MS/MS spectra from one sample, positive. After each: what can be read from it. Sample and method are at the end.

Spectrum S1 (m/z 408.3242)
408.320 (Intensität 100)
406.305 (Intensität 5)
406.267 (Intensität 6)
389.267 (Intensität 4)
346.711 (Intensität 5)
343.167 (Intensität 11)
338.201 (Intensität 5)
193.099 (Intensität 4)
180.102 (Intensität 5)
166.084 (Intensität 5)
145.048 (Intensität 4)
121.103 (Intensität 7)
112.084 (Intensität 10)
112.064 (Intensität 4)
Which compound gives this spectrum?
Best ion formula, uncertain: C23H42N3O3+. This scan alone may not settle the call. tR 3.7 min.

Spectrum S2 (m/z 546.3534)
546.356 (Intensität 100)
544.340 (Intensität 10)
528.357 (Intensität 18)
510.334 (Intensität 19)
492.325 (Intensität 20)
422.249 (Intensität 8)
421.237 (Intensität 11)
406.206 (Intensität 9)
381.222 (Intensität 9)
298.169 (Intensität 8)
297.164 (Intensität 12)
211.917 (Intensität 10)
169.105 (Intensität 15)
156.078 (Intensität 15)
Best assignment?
The ion is C30H48N3O6+. This scan alone may not settle the call. tR 3.7 min.

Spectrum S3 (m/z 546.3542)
546.358 (Intensität 100) C30H48N3O6+ (precursor)
543.303 (Intensität 14)
528.341 (Intensität 14) C30H46N3O5+ (H2O lost)
510.332 (Intensität 14) C30H44N3O4+ (2 H2O lost)
421.232 (Intensität 23) C22H33N2O6+
420.227 (Intensität 14)
419.218 (Intensität 7) C22H31N2O6+
406.211 (Intensität 13) C21H30N2O6+•
404.195 (Intensität 6) C21H28N2O6+•
337.249 (Intensität 6) C19H33N2O3+
298.167 (Intensität 20)
297.163 (Intensität 12) C23H21+
271.144 (Intensität 14) C16H19N2O2+
156.078 (Intensität 26)
Annotation?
Tentatively His-CA, CC(CCC(=O)NC(Cc1cnc[nH]1)C(=O)O)C1CCC2C3C(O)CC4CC(O)CCC4(C)C3CC(O)C12C or a related isomer (C30H47N3O6, [M+H]+). This scan alone may not settle the call. Confidence 0.54. tR 3.7 min.
Possible structures for C30H47N3O6 [M+H]+ (probability): His-CA, CC(CCC(=O)NC(Cc1cnc[nH]1)C(=O)O)C1CCC2C3C(O)CC4CC(O)CCC4(C)C3CC(O)C12C: 13%; CC(CCC(=O)c1ncc(CC(N)C(=O)O)[nH]1)C1CCC2C3C(O)CC4CC(O)CCC4(C)C3CC(O)C12C: 4%; something else: 83%

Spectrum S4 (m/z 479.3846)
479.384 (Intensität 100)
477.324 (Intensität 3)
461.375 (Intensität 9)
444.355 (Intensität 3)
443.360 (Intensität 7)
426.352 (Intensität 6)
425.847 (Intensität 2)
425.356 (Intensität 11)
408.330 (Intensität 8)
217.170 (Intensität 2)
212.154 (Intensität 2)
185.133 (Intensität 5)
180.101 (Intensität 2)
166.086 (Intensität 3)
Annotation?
Best ion formula, uncertain: C28H51N2O4+. This scan alone may not settle the call. tR 3.8 min.

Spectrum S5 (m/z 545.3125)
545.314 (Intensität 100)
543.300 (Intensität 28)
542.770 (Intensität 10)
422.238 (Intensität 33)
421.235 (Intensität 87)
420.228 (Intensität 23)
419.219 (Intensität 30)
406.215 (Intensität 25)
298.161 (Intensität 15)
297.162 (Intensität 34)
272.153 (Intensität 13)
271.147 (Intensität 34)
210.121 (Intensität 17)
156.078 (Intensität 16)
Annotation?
Unassigned. tR 3.8 min.

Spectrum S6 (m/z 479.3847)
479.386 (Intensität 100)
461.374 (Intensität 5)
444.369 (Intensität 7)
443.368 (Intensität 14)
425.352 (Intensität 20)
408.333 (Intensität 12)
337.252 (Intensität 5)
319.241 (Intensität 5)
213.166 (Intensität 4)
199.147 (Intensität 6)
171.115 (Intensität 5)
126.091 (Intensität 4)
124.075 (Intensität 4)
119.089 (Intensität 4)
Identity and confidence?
Tentatively Putrescine-CA, CC(CCC(=O)NCCCCN)C1CCC2C3C(O)CC4CC(O)CCC4(C)C3CC(O)C12C or a related isomer (C28H50N2O4, [M+H]+). tR 3.8 min.

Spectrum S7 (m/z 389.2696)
389.272 (Intensität 32) C24H37O4+ (precursor)
387.243 (Intensität 15)
371.257 (Intensität 39) C24H35O3+ (H2O lost)
353.249 (Intensität 100) C24H33O2+ (2 H2O lost)
343.166 (Intensität 20)
335.242 (Intensität 21)
325.248 (Intensität 18)
307.245 (Intensität 40)
243.140 (Intensität 18)
213.163 (Intensität 17) C16H21+
197.132 (Intensität 15) C15H17+
166.084 (Intensität 15)
157.101 (Intensität 17) C12H13+
124.075 (Intensität 20)
Best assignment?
Likely formula C24H36O4 ([M+H]+, ion C24H37O4+). Class: Steroids and steroid derivatives. Confidence 0.85. tR 3.8 min.
Possible structures (probability): 3,12-Diketocholanic acid, CC(CCC(=O)O)C1CCC2C3CCC4CC(=O)CCC4(C)C3CC(=O)C12C as [M+H]+: 46%; 3-alpha-7-beta-12-keto, CC(CCC(=O)O)C1CCC2C3C(O)CC4CC(O)CCC4(C)C3CC(=O)C12C as [M+H-H2O]+: 9%; 7,12-Dioxo-5beta-cholan-24-oic acid, CC(CCC(=O)O)C1CCC2C3C(=O)CC4CCCCC4(C)C3CC(=O)C12C as [M+H]+: 6%; something else: 39%

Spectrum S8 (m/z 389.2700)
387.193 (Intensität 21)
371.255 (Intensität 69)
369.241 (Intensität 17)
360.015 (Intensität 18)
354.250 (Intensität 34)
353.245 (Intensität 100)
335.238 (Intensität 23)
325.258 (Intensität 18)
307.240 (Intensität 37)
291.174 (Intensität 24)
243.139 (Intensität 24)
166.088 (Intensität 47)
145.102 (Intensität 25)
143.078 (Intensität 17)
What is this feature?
Neutral losses: 3 H2O to 335.238. By mass alone: 145.102 C11H13+. tR 3.8 min.

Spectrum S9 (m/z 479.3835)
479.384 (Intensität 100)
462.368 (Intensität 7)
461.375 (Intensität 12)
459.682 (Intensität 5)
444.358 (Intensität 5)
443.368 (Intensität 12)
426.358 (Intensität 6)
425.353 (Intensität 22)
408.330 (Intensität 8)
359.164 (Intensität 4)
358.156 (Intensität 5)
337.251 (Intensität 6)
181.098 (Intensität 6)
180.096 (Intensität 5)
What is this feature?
Best ion formula, uncertain: C28H51N2O4+. This scan alone may not settle the call. tR 3.8 min.

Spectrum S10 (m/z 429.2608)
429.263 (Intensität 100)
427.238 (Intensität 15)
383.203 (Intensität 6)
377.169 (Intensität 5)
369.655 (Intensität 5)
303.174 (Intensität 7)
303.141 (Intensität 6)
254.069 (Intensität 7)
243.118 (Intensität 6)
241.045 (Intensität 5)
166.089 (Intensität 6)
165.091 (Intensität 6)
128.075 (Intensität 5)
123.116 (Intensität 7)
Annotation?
Best ion formula, uncertain: C24H38NaO5+. Another ion of the same compound would help confirm this. tR 3.8 min.

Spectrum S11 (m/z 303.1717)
303.173 (Intensität 17) C17H23N2O3+ (precursor)
285.713 (Intensität 8)
273.150 (Intensität 8)
261.152 (Intensität 11)
181.100 (Intensität 10) C14H13+
180.103 (Intensität 100) C10H14NO2+
169.008 (Intensität 7)
164.069 (Intensität 11)
134.097 (Intensität 11) C9H12N+
133.105 (Intensität 10)
131.005 (Intensität 7)
124.074 (Intensität 29)
120.079 (Intensität 9)
102.054 (Intensität 9)
What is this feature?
Likely formula C17H22N2O3 ([M+H]+, ion C17H23N2O3+). This scan alone may not settle the call. Confidence 0.72. tR 3.8 min.

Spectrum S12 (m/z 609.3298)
609.328 (Intensität 39) C33H45N4O7+ (precursor)
607.313 (Intensität 6)
484.243 (Intensität 19) C26H34N3O6+
317.150 (Intensität 5) C17H21N2O4+
304.175 (Intensität 26)
303.171 (Intensität 100) C17H23N2O3+
301.153 (Intensität 5) C17H21N2O3+
182.083 (Intensität 4)
181.105 (Intensität 3)
180.102 (Intensität 72) C10H14NO2+
180.076 (Intensität 6) C8H10N3O2+
179.102 (Intensität 3)
164.070 (Intensität 4)
124.076 (Intensität 8) C7H10NO+
What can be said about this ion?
Likely formula C33H44N4O7 ([M+H]+, ion C33H45N4O7+). Confidence 0.83. tR 3.8 min.
Possible structures for C33H44N4O7 [M+H]+ (probability): CCC1=C(C)C(Cc2[nH]c(Cc3[nH]c(CC4NC(=O)C(C)=C4CCO)c(C)c3CCC(=O)O)c(CCC(=O)O)c2C)NC1=O: 30%; CC=C1C(=O)NC(Cc2[nH]c(Cc3[nH]c(=CC4NC(=O)C(C)C4CC)c(=CO)c3CCC(=O)O)c(CCC(=O)O)c2C)C1C: 4%; CCC1C(=O)NC(Cc2[nH]c(Cc3[nH]c(C=C4NC(=O)C(C)C4CC)c(C)c3CCC(=O)O)c(CCC(=O)O)c2C)C1=CO: 4%; something else: 62%

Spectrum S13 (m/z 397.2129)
397.212 (Intensität 11) C23H29N2O4+ (precursor)
375.056 (Intensität 8)
366.997 (Intensität 9)
356.999 (Intensität 9)
355.119 (Intensität 7)
273.136 (Intensität 16) C16H19NO3+•
272.129 (Intensität 100) C16H18NO3+
257.108 (Intensität 8)
254.124 (Intensität 7)
212.109 (Intensität 11)
199.100 (Intensität 9)
198.087 (Intensität 9)
181.107 (Intensität 8)
167.090 (Intensität 7)
Annotation?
Likely formula C23H28N2O4 ([M+H]+, ion C23H29N2O4+). Confidence 0.76. tR 3.8 min.

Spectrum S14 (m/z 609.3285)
609.327 (Intensität 33)
607.321 (Intensität 6)
485.246 (Intensität 7) C30H33N2O4+
484.247 (Intensität 12)
482.239 (Intensität 3)
472.243 (Intensität 3)
304.173 (Intensität 22)
303.171 (Intensität 100) C17H23N2O3+
287.138 (Intensität 3)
182.082 (Intensität 4)
181.106 (Intensität 8)
180.103 (Intensität 90) C10H14NO2+
164.073 (Intensität 5)
124.076 (Intensität 9) C7H10NO+
Identity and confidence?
Likely formula C33H44N4O7 ([M+H]+, ion C33H45N4O7+). Class: Tetrapyrroles and derivatives. Confidence 0.84. tR 3.8 min.
Possible structures for C33H44N4O7 [M+H]+ (probability): CCC1=C(C)C(Cc2[nH]c(Cc3[nH]c(CC4NC(=O)C(C)=C4CCO)c(C)c3CCC(=O)O)c(CCC(=O)O)c2C)NC1=O: 30%; CC=C1C(=O)NC(Cc2[nH]c(Cc3[nH]c(=CC4NC(=O)C(C)C4CC)c(=CO)c3CCC(=O)O)c(CCC(=O)O)c2C)C1C: 4%; CCC1C(=O)NC(Cc2[nH]c(Cc3[nH]c(C=C4NC(=O)C(C)C4CC)c(C)c3CCC(=O)O)c(CCC(=O)O)c2C)C1=CO: 4%; something else: 62%

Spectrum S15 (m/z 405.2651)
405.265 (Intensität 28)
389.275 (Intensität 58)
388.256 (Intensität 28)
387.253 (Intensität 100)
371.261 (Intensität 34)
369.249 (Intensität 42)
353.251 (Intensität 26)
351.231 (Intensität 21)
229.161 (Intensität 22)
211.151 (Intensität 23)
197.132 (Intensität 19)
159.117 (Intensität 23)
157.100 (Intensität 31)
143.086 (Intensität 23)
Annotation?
The ion is C24H37O5+. This scan alone may not settle the call. tR 3.8 min.

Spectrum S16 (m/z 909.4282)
909.427 (Intensität 100)
907.421 (Intensität 11)
905.398 (Intensität 10)
643.270 (Intensität 15) C41H39O7+
642.441 (Intensität 10) C44H56N3O+
611.113 (Intensität 9) C31H21N3O11+•
600.148 (Intensität 9) C32H26NO11+
564.267 (Intensität 14)
496.959 (Intensität 8)
480.214 (Intensität 11)
383.198 (Intensität 8) C22H27N2O4+
356.991 (Intensität 8)
353.258 (Intensität 9) C23H33N2O+
289.154 (Intensität 8) C16H21N2O3+
Annotation?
Best ion formula, uncertain: C50H61N4O12+. Another ion of the same compound would help confirm this. Confidence 0.65. tR 3.8 min.

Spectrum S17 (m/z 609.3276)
609.327 (Intensität 50) C33H45N4O7+ (precursor)
607.297 (Intensität 5)
485.239 (Intensität 6) C25H33N4O6+
484.244 (Intensität 18) C26H34N3O6+
472.252 (Intensität 6)
305.173 (Intensität 4)
304.175 (Intensität 28)
303.171 (Intensität 100) C17H23N2O3+
301.160 (Intensität 5) C22H21O+
287.140 (Intensität 4) C16H19N2O3+
181.105 (Intensität 13)
180.102 (Intensität 97) C10H14NO2+
133.086 (Intensität 5)
124.076 (Intensität 11) C7H10NO+
What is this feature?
Likely formula C33H44N4O7 ([M+H]+, ion C33H45N4O7+). Confidence 0.84. tR 3.8 min.
Possible structures for C33H44N4O7 [M+H]+ (probability): CCC1=C(C)C(Cc2[nH]c(Cc3[nH]c(CC4NC(=O)C(C)=C4CCO)c(C)c3CCC(=O)O)c(CCC(=O)O)c2C)NC1=O: 30%; CC=C1C(=O)NC(Cc2[nH]c(Cc3[nH]c(=CC4NC(=O)C(C)C4CC)c(=CO)c3CCC(=O)O)c(CCC(=O)O)c2C)C1C: 4%; CCC1C(=O)NC(Cc2[nH]c(Cc3[nH]c(C=C4NC(=O)C(C)C4CC)c(C)c3CCC(=O)O)c(CCC(=O)O)c2C)C1=CO: 4%; something else: 62%

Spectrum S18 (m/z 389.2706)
372.260 (Intensität 14)
371.257 (Intensität 71) C24H35O3+ (H2O lost)
355.258 (Intensität 16)
354.249 (Intensität 32)
353.247 (Intensität 100) C24H33O2+ (2 H2O lost)
335.240 (Intensität 47)
317.227 (Intensität 8) C24H29+ (H8O4 lost)
245.153 (Intensität 8) C16H21O2+
229.161 (Intensität 9)
211.148 (Intensität 13) C16H19+
209.132 (Intensität 14) C16H17+
185.134 (Intensität 9) C14H17+
171.118 (Intensität 11)
169.105 (Intensität 10)
Best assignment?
Tentatively 7-Ketodeoxycholic acid, CC(CCC(=O)O)C1CCC2C3C(=O)CC4CC(O)CCC4(C)C3CC(O)C12C (C24H38O5, [M+H-H2O]+). Class: Steroids and steroid derivatives. Confidence 0.68. tR 3.9 min.
Possible structures (probability): 7-Ketodeoxycholic acid, CC(CCC(=O)O)C1CCC2C3C(=O)CC4CC(O)CCC4(C)C3CC(O)C12C as [M+H-H2O]+: 68%; CC(CCC(=O)O)C1CCC2C3=CCC4CC(O)CCC4(C)C3=CC(O)C21C as [M+H]+: 4%; something else: 28%

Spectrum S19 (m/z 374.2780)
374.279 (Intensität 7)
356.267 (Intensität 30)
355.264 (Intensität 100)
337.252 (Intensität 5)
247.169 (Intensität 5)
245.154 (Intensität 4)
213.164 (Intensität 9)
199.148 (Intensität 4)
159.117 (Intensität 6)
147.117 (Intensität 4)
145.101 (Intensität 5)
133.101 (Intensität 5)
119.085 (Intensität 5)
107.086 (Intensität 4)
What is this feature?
By mass alone: 159.117 C12H15+, 145.101 C11H13+. tR 3.9 min.

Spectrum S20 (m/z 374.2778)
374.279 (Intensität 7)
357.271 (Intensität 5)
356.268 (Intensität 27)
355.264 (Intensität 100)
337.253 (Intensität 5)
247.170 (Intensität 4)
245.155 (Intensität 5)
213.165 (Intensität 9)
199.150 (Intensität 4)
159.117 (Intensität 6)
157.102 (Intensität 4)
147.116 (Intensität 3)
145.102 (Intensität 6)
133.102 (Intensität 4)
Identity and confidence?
By mass alone: 159.117 C12H15+, 145.102 C11H13+. tR 3.9 min.

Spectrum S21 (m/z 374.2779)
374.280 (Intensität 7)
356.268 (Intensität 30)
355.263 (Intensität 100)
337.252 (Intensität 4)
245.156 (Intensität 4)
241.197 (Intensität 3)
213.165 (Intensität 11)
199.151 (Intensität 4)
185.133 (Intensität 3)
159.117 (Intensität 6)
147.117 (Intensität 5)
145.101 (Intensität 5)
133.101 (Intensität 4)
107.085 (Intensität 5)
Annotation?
By mass alone: 159.117 C12H15+, 145.101 C11H13+. tR 4.0 min.

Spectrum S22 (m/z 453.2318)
453.228 (Intensität 100) C24H37O6S+ (precursor)
433.332 (Intensität 15)
373.271 (Intensität 16) C24H37O3+ (SO3 lost)
356.265 (Intensität 13)
355.262 (Intensität 86) C24H35O2+ (H2O4S lost)
337.255 (Intensität 17) C21H37OS+
254.199 (Intensität 11)
211.151 (Intensität 10) C13H23S+
187.153 (Intensität 11) C11H23S+
185.133 (Intensität 12) C14H17+
180.103 (Intensität 12)
147.118 (Intensität 14)
129.068 (Intensität 14)
123.053 (Intensität 10)
What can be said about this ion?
Best ion formula, uncertain: C24H37O6S+. Class: Steroids and steroid derivatives. Confidence 0.54. tR 4.0 min.

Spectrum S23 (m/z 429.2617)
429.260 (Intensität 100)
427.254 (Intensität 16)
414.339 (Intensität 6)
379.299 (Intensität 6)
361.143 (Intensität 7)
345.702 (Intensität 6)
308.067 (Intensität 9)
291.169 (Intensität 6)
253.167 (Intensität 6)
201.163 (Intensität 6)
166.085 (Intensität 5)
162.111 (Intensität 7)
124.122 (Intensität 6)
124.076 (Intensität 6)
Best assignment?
By mass alone: 124.076 C7H10NO+. tR 4.0 min.

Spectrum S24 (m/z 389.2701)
389.270 (Intensität 100) C24H37O4+ (precursor)
373.273 (Intensität 6)
372.263 (Intensität 17)
371.259 (Intensität 63) C24H35O3+ (H2O lost)
355.267 (Intensität 11)
354.251 (Intensität 14)
353.248 (Intensität 39) C24H33O2+ (2 H2O lost)
336.241 (Intensität 7)
335.237 (Intensität 15) C24H31O+ (3 H2O lost)
245.152 (Intensität 6) C16H21O2+
199.149 (Intensität 6) C15H19+
195.122 (Intensität 5)
163.110 (Intensität 5)
159.115 (Intensität 6)
Identity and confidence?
Tentatively 2b-Hydroxycholate, CC(CCC(=O)O)C1CCC2C3C(O)CC4CC(O)C(O)CC4(C)C3CC(O)C12C or a related isomer (C24H40O6, [M+H-2H2O]+). Class: Steroids and steroid derivatives. This scan alone may not settle the call. Confidence 0.63. tR 4.0 min.

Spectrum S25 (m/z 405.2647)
405.262 (Intensität 22) C24H37O5+ (precursor)
389.273 (Intensität 40)
387.254 (Intensität 99) C24H35O4+ (H2O lost)
371.256 (Intensität 38)
370.245 (Intensität 22)
369.242 (Intensität 81) C24H33O3+ (2 H2O lost)
353.250 (Intensität 36)
352.234 (Intensität 21)
351.232 (Intensität 100) C24H31O2+ (3 H2O lost)
333.219 (Intensität 22) C24H29O+ (H8O4 lost)
323.236 (Intensität 42) C23H31O+ (CH6O4 lost)
305.227 (Intensität 54) C23H29+
249.162 (Intensität 26)
197.134 (Intensität 26)
Annotation?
Likely formula C24H36O5 ([M+H]+, ion C24H37O5+). Class: Steroids and steroid derivatives. Confidence 0.72. tR 4.0 min.
Possible structures for C24H36O5 [M+H]+ (probability): 3alpha-Hydroxy-1,7-dioxo-5beta-cholan-24-oic Acid, CC(CCC(=O)O)C1CCC2C3C(=O)CC4CC(O)CC(=O)C4(C)C3CCC12C: 5%; CC(CCC(=O)O)C1CCC2C3C(=O)C(O)C4CC(=O)CCC4(C)C3CCC12C: 5%; something else: 90%

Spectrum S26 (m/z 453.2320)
453.230 (Intensität 65) C24H37O6S+ (precursor)
451.285 (Intensität 11)
364.179 (Intensität 9)
356.270 (Intensität 20) C24H36O2+•
355.263 (Intensität 100) C24H35O2+ (H2O4S lost)
245.160 (Intensität 13)
213.167 (Intensität 9) C13H25S+
201.160 (Intensität 9)
157.100 (Intensität 11)
147.111 (Intensität 10)
145.100 (Intensität 11)
141.064 (Intensität 10)
133.101 (Intensität 13) C10H13+
107.084 (Intensität 14)
Best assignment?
Best ion formula, uncertain: C24H37O6S+. Class: Steroids and steroid derivatives. Confidence 0.55. tR 4.0 min.

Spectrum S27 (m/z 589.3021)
589.301 (Intensität 43) C33H41N4O6+ (precursor)
587.288 (Intensität 5)
467.239 (Intensität 12) C26H33N3O5+•
466.231 (Intensität 24) C26H32N3O5+
465.223 (Intensität 13)
464.219 (Intensität 21) C26H30N3O5+
421.241 (Intensität 5) C28H29N4+
406.215 (Intensität 5)
346.191 (Intensität 10) C22H24N3O+
344.170 (Intensität 22)
343.166 (Intensität 100) C19H23N2O4+
333.183 (Intensität 10)
133.086 (Intensität 8)
89.060 (Intensität 6)
Identity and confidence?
Tentatively C=CC1=C(C)C(CC2=NC(=Cc3[nH]c(CC4NC(=O)C(C)=C4CC)c(C)c3CCC(=O)O)C(CCC(=O)O)=C2C)NC1=O (C33H40N4O6, [M+H]+). Class: Tetrapyrroles and derivatives. Confidence 0.61. tR 4.0 min.
Possible structures for C33H40N4O6 [M+H]+ (probability): C=CC1=C(C)C(CC2=NC(=Cc3[nH]c(CC4NC(=O)C(C)=C4CC)c(C)c3CCC(=O)O)C(CCC(=O)O)=C2C)NC1=O: 61%; something else: 39%

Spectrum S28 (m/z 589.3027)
589.303 (Intensität 64) C33H41N4O6+ (precursor)
587.286 (Intensität 5)
467.241 (Intensität 13) C28H35O6+
466.233 (Intensität 25) C26H32N3O5+
465.225 (Intensität 20) C28H33O6+
464.218 (Intensität 23) C26H30N3O5+
406.215 (Intensität 6)
348.210 (Intensität 9)
347.194 (Intensität 6)
346.190 (Intensität 13) C22H24N3O+
344.167 (Intensität 19)
343.167 (Intensität 100) C19H23N2O4+
333.186 (Intensität 6) C23H25O2+
299.142 (Intensität 6) C22H19O+
Annotation?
Tentatively C=CC1=C(C)C(CC2=NC(=Cc3[nH]c(CC4NC(=O)C(C)=C4CC)c(C)c3CCC(=O)O)C(CCC(=O)O)=C2C)NC1=O (C33H40N4O6, [M+H]+). Class: Tetrapyrroles and derivatives. Confidence 0.55. tR 4.1 min.
Possible structures for C33H40N4O6 [M+H]+ (probability): C=CC1=C(C)C(CC2=NC(=Cc3[nH]c(CC4NC(=O)C(C)=C4CC)c(C)c3CCC(=O)O)C(CCC(=O)O)=C2C)NC1=O: 55%; something else: 45%

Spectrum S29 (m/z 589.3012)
589.304 (Intensität 78) C33H41N4O6+ (precursor)
467.236 (Intensität 10)
466.233 (Intensität 19) C26H32N3O5+
465.227 (Intensität 25) C28H33O6+
464.219 (Intensität 28)
406.215 (Intensität 9)
392.198 (Intensität 5) C23H26N3O3+
348.208 (Intensität 9) C22H26N3O+
346.194 (Intensität 19) C24H26O2+•
345.179 (Intensität 4)
344.170 (Intensität 21)
343.166 (Intensität 100) C19H23N2O4+
333.183 (Intensität 9)
269.139 (Intensität 5)
Identity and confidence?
Tentatively C=CC1=C(C)C(CC2=NC(=Cc3[nH]c(CC4NC(=O)C(C)=C4CC)c(C)c3CCC(=O)O)C(CCC(=O)O)=C2C)NC1=O (C33H40N4O6, [M+H]+). Class: Tetrapyrroles and derivatives. Confidence 0.53. tR 4.1 min.
Possible structures for C33H40N4O6 [M+H]+ (probability): C=CC1=C(C)C(CC2=NC(=Cc3[nH]c(CC4NC(=O)C(C)=C4CC)c(C)c3CCC(=O)O)C(CCC(=O)O)=C2C)NC1=O: 53%; something else: 47%

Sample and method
Species: Homo sapiens
Mass spectrometer: impact
Run details: clinical group: healthy; material: feces; time: day 6; extract: ethanol-water (9:1); method: C18 reverse phase, ESI positive, Maxis Impact HD
Study: Malawi Legume Study
